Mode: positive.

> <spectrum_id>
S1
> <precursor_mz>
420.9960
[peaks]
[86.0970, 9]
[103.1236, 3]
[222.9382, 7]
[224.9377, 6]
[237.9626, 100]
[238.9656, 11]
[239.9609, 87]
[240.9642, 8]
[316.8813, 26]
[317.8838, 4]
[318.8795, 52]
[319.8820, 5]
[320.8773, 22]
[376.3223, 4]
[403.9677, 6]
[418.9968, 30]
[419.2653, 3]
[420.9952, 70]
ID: Reads as inorganic or metal-containing ion. Confidence 0.80. It comes off at 395 s.

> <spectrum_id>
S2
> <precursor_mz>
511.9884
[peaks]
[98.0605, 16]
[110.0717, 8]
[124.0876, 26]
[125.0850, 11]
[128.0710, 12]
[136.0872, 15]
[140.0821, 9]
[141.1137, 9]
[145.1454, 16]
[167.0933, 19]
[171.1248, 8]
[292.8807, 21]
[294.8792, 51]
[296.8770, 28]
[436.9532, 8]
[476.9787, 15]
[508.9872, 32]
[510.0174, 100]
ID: Small ions: 145.1454 C6H17N4+. No formula scored well. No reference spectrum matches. It comes off at 415 s.

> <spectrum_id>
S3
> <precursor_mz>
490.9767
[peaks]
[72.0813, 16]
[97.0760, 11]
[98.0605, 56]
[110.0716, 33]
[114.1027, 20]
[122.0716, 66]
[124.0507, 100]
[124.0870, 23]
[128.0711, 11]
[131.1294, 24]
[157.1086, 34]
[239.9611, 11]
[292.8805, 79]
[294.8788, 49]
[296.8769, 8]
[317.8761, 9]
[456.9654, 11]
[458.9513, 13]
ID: Mass differences fit CH4O to 458.9513. Small ions: 131.1294 C5H15N4+, 72.0813 C4H10N+. No formula scored well. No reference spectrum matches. It comes off at 412 s.

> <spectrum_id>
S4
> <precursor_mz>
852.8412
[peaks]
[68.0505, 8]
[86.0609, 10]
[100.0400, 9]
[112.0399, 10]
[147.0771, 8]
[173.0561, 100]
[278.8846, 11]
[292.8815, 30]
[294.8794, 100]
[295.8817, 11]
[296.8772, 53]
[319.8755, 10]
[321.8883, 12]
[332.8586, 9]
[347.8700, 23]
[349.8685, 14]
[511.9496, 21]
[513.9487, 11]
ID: Small ions: 112.0399 C5H6NO2+, 100.0400 C4H6NO2+, 86.0609 C4H8NO+, 68.0505 C4H6N+. No formula scored well. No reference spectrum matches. It comes off at 458 s.

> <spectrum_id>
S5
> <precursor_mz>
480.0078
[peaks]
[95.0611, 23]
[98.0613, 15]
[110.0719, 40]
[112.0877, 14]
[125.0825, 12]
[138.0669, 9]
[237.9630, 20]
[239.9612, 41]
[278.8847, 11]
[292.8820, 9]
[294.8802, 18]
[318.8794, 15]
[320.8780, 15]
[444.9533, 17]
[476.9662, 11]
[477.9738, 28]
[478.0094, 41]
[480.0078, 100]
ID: Small ions: 95.0611 C5H7N2+. No formula scored well. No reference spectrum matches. It comes off at 403 s.

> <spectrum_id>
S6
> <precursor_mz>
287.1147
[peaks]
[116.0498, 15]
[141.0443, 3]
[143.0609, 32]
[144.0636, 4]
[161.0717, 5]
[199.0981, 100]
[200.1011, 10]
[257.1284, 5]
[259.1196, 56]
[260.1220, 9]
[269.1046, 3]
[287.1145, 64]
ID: Mass differences fit CO to 259.1196. Candidate ion formulas, none certain: C14H15N4O3+ 0.75. The first would be C14H14N4O3 as [M+H]+. Assuming C14H15N4O3+: peaks explained: 259.1196 C13H15N4O2+, 199.0981 C11H11N4+, 161.0717 C9H9N2O+, 143.0609 C9H7N2+, 116.0498 C8H6N+. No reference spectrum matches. It comes off at 410 s.

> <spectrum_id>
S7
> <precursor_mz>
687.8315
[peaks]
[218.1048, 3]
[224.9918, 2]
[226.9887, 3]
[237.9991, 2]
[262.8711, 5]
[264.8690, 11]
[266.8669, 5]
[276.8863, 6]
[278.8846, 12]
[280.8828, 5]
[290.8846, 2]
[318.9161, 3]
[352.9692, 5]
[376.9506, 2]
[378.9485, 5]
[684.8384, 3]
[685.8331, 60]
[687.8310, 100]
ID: Reads as inorganic or metal-containing ion. Confidence 0.80. It comes off at 420 s.

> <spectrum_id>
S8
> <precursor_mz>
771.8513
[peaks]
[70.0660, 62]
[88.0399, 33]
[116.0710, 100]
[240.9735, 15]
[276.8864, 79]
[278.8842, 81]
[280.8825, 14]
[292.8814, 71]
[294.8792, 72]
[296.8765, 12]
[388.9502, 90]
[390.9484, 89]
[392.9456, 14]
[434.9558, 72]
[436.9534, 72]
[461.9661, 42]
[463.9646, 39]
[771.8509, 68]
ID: Small ions: 116.0710 C5H10NO2+, 88.0399 C3H6NO2+, 70.0660 C4H8N+. No formula scored well. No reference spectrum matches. It comes off at 415 s.

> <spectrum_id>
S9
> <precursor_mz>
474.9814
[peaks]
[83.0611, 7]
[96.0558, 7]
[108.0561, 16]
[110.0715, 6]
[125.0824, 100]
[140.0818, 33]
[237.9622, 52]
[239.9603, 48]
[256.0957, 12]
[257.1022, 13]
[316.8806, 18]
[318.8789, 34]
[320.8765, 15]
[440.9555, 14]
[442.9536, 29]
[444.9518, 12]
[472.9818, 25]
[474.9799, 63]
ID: Mass differences fit CH4O to 442.9536. Small ions: 83.0611 C4H7N2+. No formula scored well. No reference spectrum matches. It comes off at 412 s.

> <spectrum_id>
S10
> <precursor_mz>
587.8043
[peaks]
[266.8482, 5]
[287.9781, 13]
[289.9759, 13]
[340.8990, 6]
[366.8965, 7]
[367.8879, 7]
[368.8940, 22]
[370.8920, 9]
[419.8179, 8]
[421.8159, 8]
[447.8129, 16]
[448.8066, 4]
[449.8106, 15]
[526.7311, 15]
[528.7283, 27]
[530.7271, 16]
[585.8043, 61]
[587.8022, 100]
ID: Reads as inorganic or metal-containing ion. Confidence 0.80. It comes off at 442 s.

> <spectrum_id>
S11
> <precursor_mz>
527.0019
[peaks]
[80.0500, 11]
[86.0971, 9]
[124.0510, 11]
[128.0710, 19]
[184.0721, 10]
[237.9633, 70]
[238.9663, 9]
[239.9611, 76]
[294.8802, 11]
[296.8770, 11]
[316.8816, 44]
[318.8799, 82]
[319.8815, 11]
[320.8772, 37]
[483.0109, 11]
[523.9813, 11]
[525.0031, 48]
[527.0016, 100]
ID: Mass differences fit CO2 to 483.0109. Small ions: 86.0971 C5H12N+, 80.0500 C5H6N+. No formula scored well. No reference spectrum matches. It comes off at 400 s.

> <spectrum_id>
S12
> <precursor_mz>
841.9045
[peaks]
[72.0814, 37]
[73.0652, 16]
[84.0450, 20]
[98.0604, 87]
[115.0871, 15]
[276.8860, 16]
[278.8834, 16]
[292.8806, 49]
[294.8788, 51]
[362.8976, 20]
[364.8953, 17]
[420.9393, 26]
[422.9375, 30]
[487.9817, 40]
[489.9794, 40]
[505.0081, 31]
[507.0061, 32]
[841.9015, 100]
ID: Small ions: 115.0871 C5H11N2O+, 84.0450 C4H6NO+, 72.0814 C4H10N+. No formula scored well. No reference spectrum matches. It comes off at 444 s.

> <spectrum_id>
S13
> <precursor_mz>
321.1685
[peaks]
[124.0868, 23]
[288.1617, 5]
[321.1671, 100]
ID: Likely formula C16H26O5 ([M+Na]+, ion C16H26NaO5+). Another ion of the same compound would help confirm this. Confidence 0.89. It comes off at 480 s.

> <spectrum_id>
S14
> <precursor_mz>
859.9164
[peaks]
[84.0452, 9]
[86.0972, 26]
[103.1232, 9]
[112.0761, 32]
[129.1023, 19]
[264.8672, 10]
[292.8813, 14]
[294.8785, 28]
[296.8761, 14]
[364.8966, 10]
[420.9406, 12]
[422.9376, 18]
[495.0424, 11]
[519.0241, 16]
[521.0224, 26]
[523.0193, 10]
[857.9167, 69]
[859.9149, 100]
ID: Small ions: 103.1232 C5H15N2+, 86.0972 C5H12N+, 84.0452 C4H6NO+. No formula scored well. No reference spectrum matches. It comes off at 449 s.

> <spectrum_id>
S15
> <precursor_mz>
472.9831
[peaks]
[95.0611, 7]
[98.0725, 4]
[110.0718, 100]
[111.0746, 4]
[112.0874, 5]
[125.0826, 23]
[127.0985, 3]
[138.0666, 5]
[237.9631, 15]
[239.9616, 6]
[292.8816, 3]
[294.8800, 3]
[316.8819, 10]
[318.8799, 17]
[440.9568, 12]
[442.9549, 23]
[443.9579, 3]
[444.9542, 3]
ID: Mass differences fit CH4O to 440.9568. Small ions: 95.0611 C5H7N2+. No formula scored well. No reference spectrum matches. It comes off at 400 s.

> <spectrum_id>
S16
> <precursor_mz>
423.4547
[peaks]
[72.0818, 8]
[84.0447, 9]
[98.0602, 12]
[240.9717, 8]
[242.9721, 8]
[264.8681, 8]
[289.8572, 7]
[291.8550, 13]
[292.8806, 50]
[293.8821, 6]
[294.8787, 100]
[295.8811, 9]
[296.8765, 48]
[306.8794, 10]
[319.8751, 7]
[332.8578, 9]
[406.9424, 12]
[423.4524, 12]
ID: Small ions: 84.0447 C4H6NO+, 72.0818 C4H10N+. No formula scored well. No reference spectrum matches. It comes off at 443 s.

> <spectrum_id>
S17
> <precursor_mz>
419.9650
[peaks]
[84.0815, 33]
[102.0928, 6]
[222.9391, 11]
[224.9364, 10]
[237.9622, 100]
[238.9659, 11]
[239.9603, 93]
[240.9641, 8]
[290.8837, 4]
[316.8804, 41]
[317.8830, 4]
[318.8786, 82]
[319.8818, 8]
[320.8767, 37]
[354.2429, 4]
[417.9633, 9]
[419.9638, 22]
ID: Reads as inorganic or metal-containing ion. Confidence 0.80. It comes off at 475 s.

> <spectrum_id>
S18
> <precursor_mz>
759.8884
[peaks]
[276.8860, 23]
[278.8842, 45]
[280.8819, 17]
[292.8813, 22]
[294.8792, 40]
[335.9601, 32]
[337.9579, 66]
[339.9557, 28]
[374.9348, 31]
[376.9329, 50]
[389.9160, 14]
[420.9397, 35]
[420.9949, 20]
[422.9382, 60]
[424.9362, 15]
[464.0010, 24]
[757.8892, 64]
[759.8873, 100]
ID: No formula scored well. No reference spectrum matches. It comes off at 435 s.

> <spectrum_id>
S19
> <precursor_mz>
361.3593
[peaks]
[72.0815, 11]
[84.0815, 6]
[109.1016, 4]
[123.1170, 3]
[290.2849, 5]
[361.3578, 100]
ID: Likely formula C24H44N2 ([M+H]+, ion C24H45N2+). This scan alone may not settle the call. Confidence 0.83. It comes off at 473 s.
Assigned peaks: 72.0815 = C4H10N+; 84.0815 = C5H10N+; 109.1016 = C8H13+; 123.1170 = C9H15+; 290.2849 = C20H36N+ loss of C4H9N; 361.3578 = precursor

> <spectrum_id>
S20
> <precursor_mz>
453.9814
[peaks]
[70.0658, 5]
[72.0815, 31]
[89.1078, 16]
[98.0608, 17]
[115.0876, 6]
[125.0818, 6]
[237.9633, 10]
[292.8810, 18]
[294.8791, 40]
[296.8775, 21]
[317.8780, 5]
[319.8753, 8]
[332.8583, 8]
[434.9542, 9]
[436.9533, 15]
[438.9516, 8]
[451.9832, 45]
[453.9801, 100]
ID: Reads as inorganic or metal-containing ion. Confidence 0.80. It comes off at 393 s.

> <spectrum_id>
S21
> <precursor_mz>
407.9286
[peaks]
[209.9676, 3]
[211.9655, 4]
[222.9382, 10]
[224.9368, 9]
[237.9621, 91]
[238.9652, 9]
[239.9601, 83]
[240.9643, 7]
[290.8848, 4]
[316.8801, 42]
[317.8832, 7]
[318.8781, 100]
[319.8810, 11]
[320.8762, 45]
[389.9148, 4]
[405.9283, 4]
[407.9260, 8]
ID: Reads as inorganic or metal-containing ion. Confidence 0.80. It comes off at 439 s.

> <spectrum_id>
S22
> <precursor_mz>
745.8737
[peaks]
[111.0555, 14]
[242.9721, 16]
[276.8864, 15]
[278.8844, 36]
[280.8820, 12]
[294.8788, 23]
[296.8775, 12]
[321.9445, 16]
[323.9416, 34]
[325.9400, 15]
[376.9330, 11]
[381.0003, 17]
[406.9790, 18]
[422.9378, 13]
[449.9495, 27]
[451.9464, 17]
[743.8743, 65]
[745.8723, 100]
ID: No formula scored well. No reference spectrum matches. It comes off at 436 s.

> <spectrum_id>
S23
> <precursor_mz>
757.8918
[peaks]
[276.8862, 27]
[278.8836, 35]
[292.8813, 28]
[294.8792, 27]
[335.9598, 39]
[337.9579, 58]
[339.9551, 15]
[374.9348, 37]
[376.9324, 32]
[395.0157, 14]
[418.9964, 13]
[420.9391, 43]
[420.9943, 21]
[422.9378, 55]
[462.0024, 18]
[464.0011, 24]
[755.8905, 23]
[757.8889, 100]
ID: No formula scored well. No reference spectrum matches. It comes off at 434 s.

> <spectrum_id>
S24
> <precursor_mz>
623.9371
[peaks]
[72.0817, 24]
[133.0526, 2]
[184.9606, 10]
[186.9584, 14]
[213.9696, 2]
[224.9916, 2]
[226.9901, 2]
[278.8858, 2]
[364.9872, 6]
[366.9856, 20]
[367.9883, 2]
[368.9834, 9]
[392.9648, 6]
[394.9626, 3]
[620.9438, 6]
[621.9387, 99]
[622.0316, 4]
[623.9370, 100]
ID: Reads as inorganic or metal-containing ion. Confidence 0.80. It comes off at 398 s.

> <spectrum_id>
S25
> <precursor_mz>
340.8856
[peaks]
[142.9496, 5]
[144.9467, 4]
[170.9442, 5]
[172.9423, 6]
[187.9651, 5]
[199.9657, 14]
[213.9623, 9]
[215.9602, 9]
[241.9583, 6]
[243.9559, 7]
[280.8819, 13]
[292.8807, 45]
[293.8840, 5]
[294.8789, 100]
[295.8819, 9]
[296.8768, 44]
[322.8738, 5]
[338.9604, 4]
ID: Reads as inorganic or metal-containing ion. Confidence 0.80. It comes off at 414 s.

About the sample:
Species: Verongula (sponge)
Preparation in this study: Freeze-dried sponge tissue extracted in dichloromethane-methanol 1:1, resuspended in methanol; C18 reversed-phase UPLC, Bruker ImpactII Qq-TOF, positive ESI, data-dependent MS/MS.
Sample: extract: dichloromethane-methanol (1:1); method: C18 reversed phase, positive ESI, Bruker ImpactII Qq-TOF; material: frozen sponge tissue
Study: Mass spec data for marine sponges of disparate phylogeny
Keywords: Marine sponge, Natural products
